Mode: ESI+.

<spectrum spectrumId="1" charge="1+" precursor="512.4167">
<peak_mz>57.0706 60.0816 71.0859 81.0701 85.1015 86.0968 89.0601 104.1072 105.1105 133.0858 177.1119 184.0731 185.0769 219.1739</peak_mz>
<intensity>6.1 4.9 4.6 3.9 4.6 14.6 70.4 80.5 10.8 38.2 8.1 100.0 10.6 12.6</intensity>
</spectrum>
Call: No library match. No confident formula. Small ions: 133.0858 C6H13O3+, 104.1072 C5H14NO+, 89.0601 C4H9O2+, 86.0968 C5H12N+. RT = 50.6 min

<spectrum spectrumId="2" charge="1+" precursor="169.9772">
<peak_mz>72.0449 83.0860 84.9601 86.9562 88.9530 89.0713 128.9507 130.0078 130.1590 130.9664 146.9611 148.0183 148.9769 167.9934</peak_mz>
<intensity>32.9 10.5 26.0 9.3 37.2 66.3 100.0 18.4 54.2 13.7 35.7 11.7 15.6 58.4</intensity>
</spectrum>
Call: Likely inorganic or metal-containing ion. RT = 50.5 min

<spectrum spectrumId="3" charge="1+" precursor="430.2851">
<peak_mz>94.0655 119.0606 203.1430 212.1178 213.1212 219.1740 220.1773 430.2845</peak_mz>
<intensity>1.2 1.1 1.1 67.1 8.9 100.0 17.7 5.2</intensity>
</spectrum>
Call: Best ion formula, uncertain: C28H36N3O+. RT = 50.5 min.
Chance of each structure for C28H35N3O [M+H]+: CC(C)(C)c1cc(CNC(=Nc2ccccc2)Nc2ccccc2)cc(C(C)(C)C)c1O (in silico), p=13%; other, p=87%
Assigned peaks: 212.1178 C13H14N3+; 219.1740 C15H23O+; 430.2845 precursor

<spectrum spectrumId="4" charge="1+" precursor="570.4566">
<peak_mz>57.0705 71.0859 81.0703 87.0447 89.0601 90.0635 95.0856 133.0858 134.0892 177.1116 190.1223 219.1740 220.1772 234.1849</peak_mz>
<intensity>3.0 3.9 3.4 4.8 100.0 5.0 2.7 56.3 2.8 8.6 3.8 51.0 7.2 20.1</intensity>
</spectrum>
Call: Ion formula C29H64NO9+; adduct and structure open. This scan alone may not settle the call. RT = 50.6 min.
Assigned peaks: 87.0447 C4H7O2+; 89.0601 C4H9O2+; 133.0858 C6H13O3+; 177.1116 C8H17O4+; 219.1740 C15H23O+; 234.1849 C15H24NO+

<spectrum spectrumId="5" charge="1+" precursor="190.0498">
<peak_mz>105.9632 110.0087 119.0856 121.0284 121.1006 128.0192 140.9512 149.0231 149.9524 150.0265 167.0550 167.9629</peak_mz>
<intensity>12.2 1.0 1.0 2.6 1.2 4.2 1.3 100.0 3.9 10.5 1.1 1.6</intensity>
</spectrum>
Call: Best ion formula, uncertain: C10H8NO3+. RT = 50.6 min.
Assigned peaks: 149.0231 C8H5O3+ (C2H3N lost)

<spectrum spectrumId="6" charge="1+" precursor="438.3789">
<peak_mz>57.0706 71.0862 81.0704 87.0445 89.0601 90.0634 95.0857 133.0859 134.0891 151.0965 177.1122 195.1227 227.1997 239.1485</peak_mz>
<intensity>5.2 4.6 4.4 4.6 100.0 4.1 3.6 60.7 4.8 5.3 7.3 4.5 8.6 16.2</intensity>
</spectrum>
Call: Likely formula C23H48O6 ([M+NH4]+, ion C23H52NO6+). Class: Organooxygen compounds. RT = 50.6 min.
Chance of each structure for C23H48O6 [M+NH4]+: 2-[2-[2-[2-(2-tridecoxyethoxy)ethoxy]ethoxy]ethoxy]ethanol, CCCCCCCCCCCCCOCCOCCOCCOCCOCCO, p=13%; CCCCCCCCCCCC(C)OCCOCCOCCOCCOCCO (in silico), p=8%; CCCCCCCC(CCCCC)OCCOCCOCCOCCOCCO, p=3%; other, p=76%
Assigned peaks: 57.0706 C4H9+; 71.0862 C5H11+; 81.0704 C6H9+; 87.0445 C4H7O2+; 151.0965 C6H15O4+; 195.1227 C8H19O5+; 239.1485 C10H23O6+ (C13H29N lost)

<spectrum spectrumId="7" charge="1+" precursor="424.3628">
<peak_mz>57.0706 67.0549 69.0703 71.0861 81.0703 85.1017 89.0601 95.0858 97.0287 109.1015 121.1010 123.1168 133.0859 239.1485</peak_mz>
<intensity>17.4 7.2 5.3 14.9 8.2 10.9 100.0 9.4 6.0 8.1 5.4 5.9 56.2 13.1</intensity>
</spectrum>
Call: Likely Laureth-5, CCCCCCCCCCCCOCCOCCOCCOCCOCCO or a close isomer (C22H46O6, [M+NH4]+). RT = 50.6 min.
Chance of each structure for C22H46O6 [M+NH4]+: Laureth-5, CCCCCCCCCCCCOCCOCCOCCOCCOCCO, p=33%; CCCCCC(C)CCCCCOCCOCCOCCOCCOCCO, p=7%; CCCCCCCCC(C)CCOCCOCCOCCOCCOCCO, p=6%; CCCCCCC(C)CCCCOCCOCCOCCOCCOCCO, p=3%; other, p=51%
Assigned peaks: 57.0706 C4H9+; 67.0549 C5H7+; 69.0703 C5H9+; 71.0861 C5H11+; 81.0703 C6H9+; 85.1017 C6H13+; 95.0858 C7H11+; 97.0287 C5H5O2+; 109.1015 C8H13+; 121.1010 C9H13+; 123.1168 C9H15+; 239.1485 C10H23O6+ (C12H27N lost)

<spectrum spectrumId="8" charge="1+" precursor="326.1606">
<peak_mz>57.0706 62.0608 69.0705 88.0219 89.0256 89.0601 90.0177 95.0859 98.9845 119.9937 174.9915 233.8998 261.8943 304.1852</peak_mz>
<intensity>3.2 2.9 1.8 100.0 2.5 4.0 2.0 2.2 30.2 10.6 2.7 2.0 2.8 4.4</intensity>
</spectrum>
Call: [M+H]+ of C17H27NOS2; a weak lead is CN(C)C(=S)Sc1cc(C(C)(C)C)c(O)c(C(C)(C)C)c1 or something close to it. RT = 50.6 min.
Chance of each structure for C17H27NOS2 [M+H]+: CN(C)C(=S)Sc1cc(C(C)(C)C)c(O)c(C(C)(C)C)c1, p=28%; other, p=72%
Assigned peaks: 88.0219 C3H6NS+; 119.9937 C3H6NS2+

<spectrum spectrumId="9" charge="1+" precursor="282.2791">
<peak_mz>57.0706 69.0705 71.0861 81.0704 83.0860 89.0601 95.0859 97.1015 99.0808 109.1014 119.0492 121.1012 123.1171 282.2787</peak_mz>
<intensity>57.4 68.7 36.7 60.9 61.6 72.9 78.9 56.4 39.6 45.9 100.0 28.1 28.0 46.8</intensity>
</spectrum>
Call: Ion formula C18H36NO+; adduct and structure open. Class: Fatty Acyls. RT = 50.6 min.
Assigned peaks: 57.0706 C4H9+; 69.0705 C5H9+; 71.0861 C5H11+; 81.0704 C6H9+; 83.0860 C6H11+ (C12H25NO lost); 95.0859 C7H11+ (C11H25NO lost); 97.1015 C7H13+ (C11H23NO lost); 99.0808 C6H11O+ (C12H25N lost); 109.1014 C8H13+ (C10H23NO lost); 121.1012 C9H13+ (C9H23NO lost); 123.1171 C9H15+ (C9H21NO lost); 282.2787 precursor

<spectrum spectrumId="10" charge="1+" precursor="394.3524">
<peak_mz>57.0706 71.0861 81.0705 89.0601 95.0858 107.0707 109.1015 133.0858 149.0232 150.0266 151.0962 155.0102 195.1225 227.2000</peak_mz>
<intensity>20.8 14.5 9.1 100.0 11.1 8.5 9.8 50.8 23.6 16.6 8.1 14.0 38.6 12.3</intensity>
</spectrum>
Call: Best ion formula, uncertain: C21H48NO5+. RT = 50.6 min.
Chance of each structure for C21H44O5 [M+NH4]+: 2-[2-[2-(2-tridecoxyethoxy)ethoxy]ethoxy]ethanol, CCCCCCCCCCCCCOCCOCCOCCOCCO, p=30%; other, p=70%
Assigned peaks: 57.0706 C4H9+; 71.0861 C5H11+; 81.0705 C6H9+; 95.0858 C7H11+; 107.0707 C4H11O3+; 109.1015 C8H13+; 151.0962 C6H15O4+; 195.1225 C8H19O5+ (C13H29N lost)

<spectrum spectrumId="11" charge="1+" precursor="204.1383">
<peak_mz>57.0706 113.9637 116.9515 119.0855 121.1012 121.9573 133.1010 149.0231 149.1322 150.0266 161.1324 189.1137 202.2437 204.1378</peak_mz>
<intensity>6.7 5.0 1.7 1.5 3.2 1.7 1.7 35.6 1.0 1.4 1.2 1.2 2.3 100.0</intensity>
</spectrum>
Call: Best ion formula, uncertain: C13H18NO+. RT = 50.5 min

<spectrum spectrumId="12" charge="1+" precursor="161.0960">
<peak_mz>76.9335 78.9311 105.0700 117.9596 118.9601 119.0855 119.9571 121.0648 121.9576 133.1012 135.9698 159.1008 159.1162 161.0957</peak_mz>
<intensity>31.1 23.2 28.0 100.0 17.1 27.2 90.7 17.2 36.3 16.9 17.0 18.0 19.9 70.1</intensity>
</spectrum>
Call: Best ion formula, uncertain: C11H13O+. May be an in-source fragment. Much of the strong signal is not assigned to this ion. RT = 50.6 min

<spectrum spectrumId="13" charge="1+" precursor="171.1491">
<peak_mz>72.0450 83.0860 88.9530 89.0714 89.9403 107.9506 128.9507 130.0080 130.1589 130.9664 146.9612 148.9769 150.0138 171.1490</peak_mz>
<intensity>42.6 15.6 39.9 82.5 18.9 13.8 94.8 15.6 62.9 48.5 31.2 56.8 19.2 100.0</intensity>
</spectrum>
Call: Best ion formula, uncertain: C9H19N2O+. Much of the strong signal is not assigned to this ion. RT = 50.5 min

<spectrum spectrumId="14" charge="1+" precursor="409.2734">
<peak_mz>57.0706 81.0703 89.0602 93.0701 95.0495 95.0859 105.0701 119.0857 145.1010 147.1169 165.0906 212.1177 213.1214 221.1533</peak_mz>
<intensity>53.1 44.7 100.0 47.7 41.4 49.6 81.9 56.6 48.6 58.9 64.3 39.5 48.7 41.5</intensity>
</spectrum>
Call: Best ion formula, uncertain: C27H37O3+. RT = 50.6 min.
Assigned peaks: 57.0706 C4H9+; 81.0703 C6H9+; 93.0701 C7H9+; 95.0495 C6H7O+; 95.0859 C7H11+; 105.0701 C8H9+; 119.0857 C9H11+; 145.1010 C11H13+; 147.1169 C11H15+; 165.0906 C10H13O2+; 221.1533 C14H21O2+ (C13H16O lost)

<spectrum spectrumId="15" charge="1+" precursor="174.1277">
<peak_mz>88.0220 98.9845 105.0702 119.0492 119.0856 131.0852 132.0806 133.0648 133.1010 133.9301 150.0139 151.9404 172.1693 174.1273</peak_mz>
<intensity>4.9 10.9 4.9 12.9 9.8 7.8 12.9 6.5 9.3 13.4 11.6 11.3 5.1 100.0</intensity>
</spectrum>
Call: Best ion formula, uncertain: C12H16N+. RT = 50.5 min

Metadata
Organism or sample type: Nelumbo nucifera
Acquired on: Q Exactive
Study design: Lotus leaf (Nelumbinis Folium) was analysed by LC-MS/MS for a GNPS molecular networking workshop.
Sample metadata: material: leaf; method: Q Exactive
Title: Workshop molecular network
Accession: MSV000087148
